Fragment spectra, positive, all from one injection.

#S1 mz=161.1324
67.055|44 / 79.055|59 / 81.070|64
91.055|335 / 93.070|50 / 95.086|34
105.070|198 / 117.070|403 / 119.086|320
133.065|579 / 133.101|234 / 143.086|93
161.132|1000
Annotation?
The ion is C12H17+. Estimated probability 1.00. Eluted at 686 s.
Peak assignments: 67.055: C5H7+ (loss of C7H10) | 79.055: C6H7+ (loss of C6H10) | 81.070: C6H9+ (loss of C6H8) | 91.055: C7H7+ (loss of C5H10) | 93.070: C7H9+ (loss of C5H8) | 95.086: C7H11+ (loss of C5H6) | 105.070: C8H9+ (loss of C4H8) | 117.070: C9H9+ (loss of C3H8) | 119.086: C9H11+ (loss of C3H6) | 133.101: C10H13+ (loss of C2H4) | 161.132: C12H17+ (precursor)
Ranked candidates for C12H18O [M+H-H2O]+: Propofol, CC(C)c1cccc(C(C)C)c1O, p=34% | p-Hydroxydiisopropylbenzene, CC(C)c1ccc(C(C)(C)O)cc1, p=4% | none of these, p=62%

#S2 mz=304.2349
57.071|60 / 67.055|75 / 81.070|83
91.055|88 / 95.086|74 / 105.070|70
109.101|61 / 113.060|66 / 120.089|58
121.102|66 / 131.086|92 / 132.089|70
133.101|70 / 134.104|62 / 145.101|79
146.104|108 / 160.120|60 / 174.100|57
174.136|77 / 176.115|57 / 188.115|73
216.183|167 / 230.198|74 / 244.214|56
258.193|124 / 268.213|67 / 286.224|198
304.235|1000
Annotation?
Neutral losses: H2O to 286.224, C2H6O to 258.193, C2H4O2 to 244.214. Low-mass fragments fit 174.136 C6H16N5O+, 109.101 C8H13+, 95.086 C7H11+, 91.055 C7H7+, 81.070 C6H9+, 67.055 C5H7+. No formula scored well. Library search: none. Eluted at 686 s.

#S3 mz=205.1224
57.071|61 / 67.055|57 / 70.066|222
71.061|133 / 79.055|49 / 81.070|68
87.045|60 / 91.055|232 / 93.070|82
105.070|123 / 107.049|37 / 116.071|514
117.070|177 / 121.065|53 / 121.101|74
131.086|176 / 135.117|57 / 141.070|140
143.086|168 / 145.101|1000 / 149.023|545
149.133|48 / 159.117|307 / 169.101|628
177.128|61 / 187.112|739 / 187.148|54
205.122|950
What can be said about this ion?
Neutral losses: H2O to 187.112, 2 H2O to 169.101, CH2O2 to 159.117, C2H4O2 to 145.101. Low-mass fragments fit 159.117 C12H15+, 145.101 C11H13+, 143.086 C11H11+, 135.117 C10H15+, 131.086 C10H11+, 121.065 C8H9O+, 117.070 C9H9+, 105.070 C8H9+, 93.070 C7H9+, 91.055 C7H7+, 87.045 C4H7O2+, 81.070 C6H9+, 71.061 C3H7N2+, 70.066 C4H8N+, 67.055 C5H7+. No formula scored well. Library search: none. Eluted at 690 s.

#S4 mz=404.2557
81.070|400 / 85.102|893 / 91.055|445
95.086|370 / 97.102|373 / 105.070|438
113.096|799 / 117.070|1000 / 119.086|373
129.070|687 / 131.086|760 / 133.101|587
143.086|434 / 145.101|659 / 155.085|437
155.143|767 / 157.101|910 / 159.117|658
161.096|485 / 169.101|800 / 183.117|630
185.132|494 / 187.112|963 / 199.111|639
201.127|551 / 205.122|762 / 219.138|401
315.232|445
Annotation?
Low-mass fragments fit 169.101 C13H13+, 157.101 C12H13+, 155.143 C10H19O+, 143.086 C11H11+, 133.101 C10H13+, 131.086 C10H11+, 129.070 C10H9+, 119.086 C9H11+, 117.070 C9H9+, 113.096 C7H13O+, 105.070 C8H9+, 97.102 C7H13+, 95.086 C7H11+, 91.055 C7H7+, 85.102 C6H13+, 81.070 C6H9+. No formula scored well. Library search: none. Eluted at 693 s.

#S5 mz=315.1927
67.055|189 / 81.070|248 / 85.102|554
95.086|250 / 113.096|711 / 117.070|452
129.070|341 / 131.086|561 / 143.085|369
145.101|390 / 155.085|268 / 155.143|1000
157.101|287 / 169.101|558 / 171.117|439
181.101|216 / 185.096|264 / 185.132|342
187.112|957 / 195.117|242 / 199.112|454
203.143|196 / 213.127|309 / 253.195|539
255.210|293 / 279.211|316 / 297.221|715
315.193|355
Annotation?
Low-mass fragments fit 155.143 C10H19O+, 145.101 C11H13+, 131.086 C10H11+, 117.070 C9H9+, 113.096 C7H13O+, 95.086 C7H11+, 85.102 C6H13+, 81.070 C6H9+, 67.055 C5H7+. No formula scored well. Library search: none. Eluted at 696 s.

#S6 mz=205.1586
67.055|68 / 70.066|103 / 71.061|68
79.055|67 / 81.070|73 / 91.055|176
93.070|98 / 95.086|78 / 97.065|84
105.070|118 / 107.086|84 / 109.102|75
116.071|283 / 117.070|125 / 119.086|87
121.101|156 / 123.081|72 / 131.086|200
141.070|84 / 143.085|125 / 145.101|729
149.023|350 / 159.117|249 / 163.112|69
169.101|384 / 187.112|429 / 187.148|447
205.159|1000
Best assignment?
Neutral losses: H2O to 187.148, C2H6O to 159.117. Low-mass fragments fit 159.117 C12H15+, 145.101 C11H13+, 131.086 C10H11+, 123.081 C8H11O+, 119.086 C9H11+, 117.070 C9H9+, 109.102 C8H13+, 107.086 C8H11+, 105.070 C8H9+, 97.065 C6H9O+, 95.086 C7H11+, 93.070 C7H9+, 91.055 C7H7+, 81.070 C6H9+, 79.055 C6H7+, 67.055 C5H7+. No formula scored well. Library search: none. Eluted at 696 s.

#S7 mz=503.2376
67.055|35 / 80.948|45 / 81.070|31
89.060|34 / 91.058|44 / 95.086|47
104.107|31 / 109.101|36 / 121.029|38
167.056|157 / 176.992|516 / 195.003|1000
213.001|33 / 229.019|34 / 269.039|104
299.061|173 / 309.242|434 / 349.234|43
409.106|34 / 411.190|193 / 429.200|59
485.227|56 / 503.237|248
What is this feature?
A weak lead: LPG 16:2, C22H41O9P, [M+Na]+. Estimated probability 0.58. Eluted at 706 s.
Peak assignments: 95.086: C7H11+ | 167.056: C5H11O6+ | 176.992: C3H7NaO5P+ | 195.003: C3H9NaO6P+ | 503.237: C22H41NaO9P+ (precursor)

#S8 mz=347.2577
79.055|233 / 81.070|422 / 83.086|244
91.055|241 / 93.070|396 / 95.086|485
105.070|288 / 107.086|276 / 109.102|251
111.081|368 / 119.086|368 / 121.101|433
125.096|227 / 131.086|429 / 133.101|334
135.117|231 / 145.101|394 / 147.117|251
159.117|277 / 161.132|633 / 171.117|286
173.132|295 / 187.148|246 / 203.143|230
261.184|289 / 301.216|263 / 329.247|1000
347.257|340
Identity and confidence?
The ion is C22H35O3+. Estimated probability 1.00. Eluted at 716 s.
Peak assignments: 79.055: C6H7+ | 81.070: C6H9+ | 83.086: C6H11+ | 91.055: C7H7+ | 93.070: C7H9+ | 95.086: C7H11+ | 105.070: C8H9+ | 107.086: C8H11+ | 109.102: C8H13+ | 111.081: C7H11O+ | 119.086: C9H11+ | 125.096: C8H13O+ | 131.086: C10H11+ | 133.101: C10H13+ | 135.117: C10H15+ | 145.101: C11H13+ | 147.117: C11H15+ | 159.117: C12H15+ | 161.132: C12H17+ | 171.117: C13H15+ | 173.132: C13H17+ | 187.148: C14H19+ | 203.143: C14H19O+ | 301.216: C20H29O2+ (loss of C2H6O) | 347.257: C22H35O3+ (precursor)

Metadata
Study organism: Bathymodiolus antarcticus|1684310
Acquired on: Q Exactive
Preparation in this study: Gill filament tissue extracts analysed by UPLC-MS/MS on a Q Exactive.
Run details: material: gill filament
Study: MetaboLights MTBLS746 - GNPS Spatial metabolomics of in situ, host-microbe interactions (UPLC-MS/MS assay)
